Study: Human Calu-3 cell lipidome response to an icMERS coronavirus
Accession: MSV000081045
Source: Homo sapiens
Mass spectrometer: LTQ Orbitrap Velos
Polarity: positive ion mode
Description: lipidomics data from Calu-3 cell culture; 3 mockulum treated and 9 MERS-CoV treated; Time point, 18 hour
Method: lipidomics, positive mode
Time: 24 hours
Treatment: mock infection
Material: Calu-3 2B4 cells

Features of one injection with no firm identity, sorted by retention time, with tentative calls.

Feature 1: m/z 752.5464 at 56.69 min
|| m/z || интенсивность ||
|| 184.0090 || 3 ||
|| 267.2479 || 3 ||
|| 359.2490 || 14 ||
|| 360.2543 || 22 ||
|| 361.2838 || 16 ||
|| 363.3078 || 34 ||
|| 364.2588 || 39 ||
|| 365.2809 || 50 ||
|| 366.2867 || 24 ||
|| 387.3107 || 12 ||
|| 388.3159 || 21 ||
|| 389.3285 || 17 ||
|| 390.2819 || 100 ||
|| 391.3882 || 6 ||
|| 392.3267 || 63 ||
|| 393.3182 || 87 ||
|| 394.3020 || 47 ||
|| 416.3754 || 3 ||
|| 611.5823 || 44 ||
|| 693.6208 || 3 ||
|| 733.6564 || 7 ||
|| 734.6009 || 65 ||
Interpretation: The ion is C43H77NO7P+. The selected precursor is its M+2 isotope peak.

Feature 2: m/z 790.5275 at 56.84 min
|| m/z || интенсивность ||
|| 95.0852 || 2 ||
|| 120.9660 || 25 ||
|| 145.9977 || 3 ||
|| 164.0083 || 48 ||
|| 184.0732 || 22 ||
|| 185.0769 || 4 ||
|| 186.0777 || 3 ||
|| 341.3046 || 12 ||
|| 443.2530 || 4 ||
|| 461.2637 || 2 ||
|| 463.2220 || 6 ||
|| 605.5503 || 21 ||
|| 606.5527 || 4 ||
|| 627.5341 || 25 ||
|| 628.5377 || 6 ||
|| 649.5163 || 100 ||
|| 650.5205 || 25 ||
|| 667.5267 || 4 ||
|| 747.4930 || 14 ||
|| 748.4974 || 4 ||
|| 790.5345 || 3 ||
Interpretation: Ion formula probably C43H78NNaO8P+. Class: Glycerophospholipids. Confidence 0.82.
Peak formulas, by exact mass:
- 790.5345: precursor
- 747.4930: C41H73NaO8P+ (loss of C2H5N)
- 605.5503: C39H73O4+
- 463.2220: C23H37NaO6P+
- 341.3046: C21H41O3+
- 164.0083: C2H8NNaO4P+

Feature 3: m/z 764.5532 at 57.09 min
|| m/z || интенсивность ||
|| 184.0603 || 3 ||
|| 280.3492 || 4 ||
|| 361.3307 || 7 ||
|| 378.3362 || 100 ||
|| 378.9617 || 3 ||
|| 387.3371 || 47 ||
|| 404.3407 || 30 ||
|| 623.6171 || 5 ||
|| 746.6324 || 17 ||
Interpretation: The ion is C44H79NO7P+. Class: Glycerophospholipids. A better scan would help confirm this. Confidence 0.98.
Peak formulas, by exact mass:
- 378.3362: C24H44NO2+
- 361.3307: C21H45O4+

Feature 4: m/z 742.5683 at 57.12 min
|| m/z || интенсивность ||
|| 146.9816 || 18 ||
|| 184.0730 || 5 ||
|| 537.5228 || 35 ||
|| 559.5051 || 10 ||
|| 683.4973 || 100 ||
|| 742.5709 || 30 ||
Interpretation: Ion C40H82NNaO7P+, likely [M+Na]+ of C40H82NO7P; structure open. Class: Glycerophospholipids. Confidence 0.95.
Peak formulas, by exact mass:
- 742.5709: precursor
- 683.4973: C37H73NaO7P+ (loss of C3H9N)
- 537.5228: C35H69O3+
- 146.9816: C2H5NaO4P+

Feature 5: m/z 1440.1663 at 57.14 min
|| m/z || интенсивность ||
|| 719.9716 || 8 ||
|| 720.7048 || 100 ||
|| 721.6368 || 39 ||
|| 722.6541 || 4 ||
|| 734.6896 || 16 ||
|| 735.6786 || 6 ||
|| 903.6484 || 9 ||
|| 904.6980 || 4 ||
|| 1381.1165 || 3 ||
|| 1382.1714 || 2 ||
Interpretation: The ion is C80H165N2O14P2+. Another ion of the same compound would help confirm this. Much of the strong signal is not assigned to this ion.

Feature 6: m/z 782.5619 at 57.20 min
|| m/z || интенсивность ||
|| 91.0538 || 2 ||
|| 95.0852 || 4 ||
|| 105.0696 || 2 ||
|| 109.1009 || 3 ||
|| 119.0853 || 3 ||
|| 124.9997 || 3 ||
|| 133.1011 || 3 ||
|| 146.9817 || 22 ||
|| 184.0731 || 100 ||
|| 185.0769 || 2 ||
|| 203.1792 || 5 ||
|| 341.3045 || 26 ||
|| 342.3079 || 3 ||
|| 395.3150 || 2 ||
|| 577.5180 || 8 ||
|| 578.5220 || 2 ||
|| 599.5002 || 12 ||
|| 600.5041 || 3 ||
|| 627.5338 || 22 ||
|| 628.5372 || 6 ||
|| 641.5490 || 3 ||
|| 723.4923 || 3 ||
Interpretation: Ion formula probably C42H82NNaO8P+. Class: Glycerophospholipids. Confidence 0.84.
Peak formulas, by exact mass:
- 341.3045: C21H41O3+
- 203.1792: C15H23+
- 146.9817: C2H5NaO4P+
- 95.0852: C7H11+

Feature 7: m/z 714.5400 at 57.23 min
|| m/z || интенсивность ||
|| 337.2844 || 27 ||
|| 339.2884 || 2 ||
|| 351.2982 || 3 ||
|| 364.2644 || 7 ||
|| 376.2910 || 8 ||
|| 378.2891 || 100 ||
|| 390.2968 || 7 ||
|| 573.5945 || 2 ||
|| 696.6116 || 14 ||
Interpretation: The ion is C40H77NO7P+. Class: Glycerophospholipids. A better scan would help confirm this. Confidence 0.97.
Peak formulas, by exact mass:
- 364.2644: C25H34NO+

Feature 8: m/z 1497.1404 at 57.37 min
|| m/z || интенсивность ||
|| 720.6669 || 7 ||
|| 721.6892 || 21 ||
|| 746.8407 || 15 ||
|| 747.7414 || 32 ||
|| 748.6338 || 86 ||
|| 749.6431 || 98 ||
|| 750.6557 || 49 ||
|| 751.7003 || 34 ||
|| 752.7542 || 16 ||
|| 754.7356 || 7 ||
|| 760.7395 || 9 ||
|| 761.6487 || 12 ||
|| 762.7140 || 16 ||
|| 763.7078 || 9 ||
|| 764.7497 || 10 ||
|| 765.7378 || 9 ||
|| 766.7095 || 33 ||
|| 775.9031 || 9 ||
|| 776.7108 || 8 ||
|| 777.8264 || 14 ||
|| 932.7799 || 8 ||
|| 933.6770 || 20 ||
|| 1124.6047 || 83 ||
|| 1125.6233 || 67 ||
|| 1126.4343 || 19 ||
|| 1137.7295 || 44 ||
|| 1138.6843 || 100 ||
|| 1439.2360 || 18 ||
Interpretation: Ion formula probably C82H164NO17P2+. A better scan would help confirm this. Much of the strong signal is not assigned to this ion.

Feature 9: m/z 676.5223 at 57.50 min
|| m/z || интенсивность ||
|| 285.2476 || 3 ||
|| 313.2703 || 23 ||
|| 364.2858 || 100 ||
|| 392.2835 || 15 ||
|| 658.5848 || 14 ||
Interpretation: The ion is C37H75NO7P+. A better scan would help confirm this.

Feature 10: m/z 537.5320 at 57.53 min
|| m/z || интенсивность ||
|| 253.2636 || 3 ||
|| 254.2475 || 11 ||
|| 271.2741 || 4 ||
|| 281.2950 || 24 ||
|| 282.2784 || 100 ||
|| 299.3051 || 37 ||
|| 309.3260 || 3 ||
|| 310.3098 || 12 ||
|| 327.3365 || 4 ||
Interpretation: Tentatively N-[2-(hexadecanoylamino)ethyl]hexadecanamide, CCCCCCCCCCCCCCCC(=O)NCCNC(=O)CCCCCCCCCCCCCCC or a related isomer (C34H68N2O2, [M+H]+). Class: Fatty Acyls. Confidence 0.57.
Peak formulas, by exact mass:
- 310.3098: C20H40NO+
- 299.3051: C18H39N2O+
- 282.2784: C18H36NO+
- 281.2950: C18H37N2+
- 271.2741: C16H35N2O+
- 254.2475: C16H32NO+
Ranked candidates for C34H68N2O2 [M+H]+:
- 0.57 N-[2-(hexadecanoylamino)ethyl]hexadecanamide, CCCCCCCCCCCCCCCC(=O)NCCNC(=O)CCCCCCCCCCCCCCC
- 0.04 CCCCCCCCCCCCCCCCCC(=O)NCCNC(=O)CCCCCCCCCCCCC (in silico)
- 0.39 not listed

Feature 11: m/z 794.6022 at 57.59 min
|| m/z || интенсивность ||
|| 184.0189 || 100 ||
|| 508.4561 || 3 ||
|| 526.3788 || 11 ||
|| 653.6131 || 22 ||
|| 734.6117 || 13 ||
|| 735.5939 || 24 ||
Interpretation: Ion formula probably C46H85NO7P+. A better scan would help confirm this. Much of the strong signal is not assigned to this ion.

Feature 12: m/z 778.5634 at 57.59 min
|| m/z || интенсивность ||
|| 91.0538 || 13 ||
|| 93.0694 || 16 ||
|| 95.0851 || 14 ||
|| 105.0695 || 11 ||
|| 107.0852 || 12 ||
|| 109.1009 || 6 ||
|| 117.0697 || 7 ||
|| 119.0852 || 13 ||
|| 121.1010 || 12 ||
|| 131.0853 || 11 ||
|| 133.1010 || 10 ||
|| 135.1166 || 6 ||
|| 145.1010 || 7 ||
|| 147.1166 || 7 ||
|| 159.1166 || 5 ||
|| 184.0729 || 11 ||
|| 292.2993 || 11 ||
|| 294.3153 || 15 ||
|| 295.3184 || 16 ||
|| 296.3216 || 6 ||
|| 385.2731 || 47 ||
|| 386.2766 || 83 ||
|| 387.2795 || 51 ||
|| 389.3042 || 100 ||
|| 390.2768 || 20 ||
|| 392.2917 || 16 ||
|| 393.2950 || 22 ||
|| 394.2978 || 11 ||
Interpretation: Low-mass fragments fit 147.1166 C11H15+, 145.1010 C11H13+, 135.1166 C10H15+, 133.1010 C10H13+, 131.0853 C10H11+, 121.1010 C9H13+, 119.0852 C9H11+, 117.0697 C9H9+, 109.1009 C8H13+, 107.0852 C8H11+, 105.0695 C8H9+, 95.0851 C7H11+, 93.0694 C7H9+, 91.0538 C7H7+.

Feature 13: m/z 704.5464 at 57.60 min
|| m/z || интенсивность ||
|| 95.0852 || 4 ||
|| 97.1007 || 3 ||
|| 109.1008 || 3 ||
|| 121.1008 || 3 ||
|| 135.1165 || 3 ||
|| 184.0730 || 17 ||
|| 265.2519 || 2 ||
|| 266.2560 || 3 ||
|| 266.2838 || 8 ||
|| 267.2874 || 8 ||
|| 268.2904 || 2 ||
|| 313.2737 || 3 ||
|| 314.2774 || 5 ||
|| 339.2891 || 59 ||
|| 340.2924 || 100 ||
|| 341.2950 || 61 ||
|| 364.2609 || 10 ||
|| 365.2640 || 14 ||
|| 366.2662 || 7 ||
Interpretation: Ion formula probably C39H77NO7P+. The selected precursor is its M+2 isotope peak. Confidence 0.86.

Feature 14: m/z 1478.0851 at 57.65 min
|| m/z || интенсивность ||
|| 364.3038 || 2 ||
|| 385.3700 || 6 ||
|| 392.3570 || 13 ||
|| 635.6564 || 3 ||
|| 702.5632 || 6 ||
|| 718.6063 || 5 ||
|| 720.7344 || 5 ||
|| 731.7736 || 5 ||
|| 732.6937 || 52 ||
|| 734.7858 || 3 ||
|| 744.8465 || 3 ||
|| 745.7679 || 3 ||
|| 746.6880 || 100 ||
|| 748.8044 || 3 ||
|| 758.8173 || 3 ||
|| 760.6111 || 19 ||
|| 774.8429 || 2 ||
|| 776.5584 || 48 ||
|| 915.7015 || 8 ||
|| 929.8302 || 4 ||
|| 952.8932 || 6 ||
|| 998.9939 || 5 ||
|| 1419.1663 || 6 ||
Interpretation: Ion formula probably C82H156N2NaO14P2+. Another ion of the same compound would help confirm this. Much of the strong signal is not assigned to this ion.

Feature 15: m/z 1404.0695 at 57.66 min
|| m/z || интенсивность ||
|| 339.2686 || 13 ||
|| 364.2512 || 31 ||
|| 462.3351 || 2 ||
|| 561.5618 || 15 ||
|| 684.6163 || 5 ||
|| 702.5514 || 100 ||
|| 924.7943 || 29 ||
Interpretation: The ion is C78H153N2O14P2+. Another ion of the same compound would help confirm this. Much of the strong signal is not assigned to this ion.

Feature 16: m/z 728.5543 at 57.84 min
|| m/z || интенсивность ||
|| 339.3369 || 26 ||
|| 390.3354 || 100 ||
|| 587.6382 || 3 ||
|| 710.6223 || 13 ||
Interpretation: Tentatively the lipid PE 36:1 (C41H80NO8P, [M+H-H2O]+). Confidence 0.61.
Peak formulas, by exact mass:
- 390.3354: C25H44NO2+

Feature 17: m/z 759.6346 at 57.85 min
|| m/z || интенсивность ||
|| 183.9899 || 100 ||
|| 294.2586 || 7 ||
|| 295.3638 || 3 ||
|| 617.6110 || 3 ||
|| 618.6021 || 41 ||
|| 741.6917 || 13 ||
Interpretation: Ion formula probably C43H88N2O6P+. A better scan would help confirm this. Much of the strong signal is not assigned to this ion.

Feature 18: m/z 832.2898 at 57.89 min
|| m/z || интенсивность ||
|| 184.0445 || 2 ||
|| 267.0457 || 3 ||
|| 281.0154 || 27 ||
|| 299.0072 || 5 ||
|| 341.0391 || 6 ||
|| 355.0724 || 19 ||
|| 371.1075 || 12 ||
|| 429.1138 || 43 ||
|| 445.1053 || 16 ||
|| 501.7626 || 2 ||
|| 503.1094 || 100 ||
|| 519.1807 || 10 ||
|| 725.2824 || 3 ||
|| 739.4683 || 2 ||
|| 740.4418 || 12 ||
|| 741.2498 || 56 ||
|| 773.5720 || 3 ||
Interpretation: Reads as siloxane background ion. A better scan would help confirm this. Confidence 0.93.

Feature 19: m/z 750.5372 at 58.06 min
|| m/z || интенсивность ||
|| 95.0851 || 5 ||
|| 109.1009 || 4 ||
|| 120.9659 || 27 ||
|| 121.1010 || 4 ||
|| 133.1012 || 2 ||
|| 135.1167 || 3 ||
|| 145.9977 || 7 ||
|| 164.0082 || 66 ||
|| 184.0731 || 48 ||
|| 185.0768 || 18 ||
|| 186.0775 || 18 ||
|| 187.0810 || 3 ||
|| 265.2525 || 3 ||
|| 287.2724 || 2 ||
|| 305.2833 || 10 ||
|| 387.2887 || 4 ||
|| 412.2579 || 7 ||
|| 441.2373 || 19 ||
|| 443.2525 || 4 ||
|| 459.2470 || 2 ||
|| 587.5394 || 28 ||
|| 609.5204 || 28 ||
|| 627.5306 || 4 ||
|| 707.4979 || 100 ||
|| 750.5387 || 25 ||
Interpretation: Ion formula probably C41H78NNaO7P+. Class: Glycerophospholipids. A better scan would help confirm this. Confidence 0.89.
Peak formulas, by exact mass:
- 750.5387: precursor
- 707.4979: C39H73NaO7P+ (loss of C2H5N)
- 609.5204: C39H70NaO3+
- 587.5394: C39H71O3+
- 443.2525: C21H41NaO6P+
- 441.2373: C21H39NaO6P+
- 412.2579: C20H40NNaO4P+
- 387.2887: C25H39O3+
- 305.2833: C21H37O+
- 164.0082: C2H8NNaO4P+
- 145.9977: C2H6NNaO3P+
- 121.1010: C9H13+
- 95.0851: C7H11+
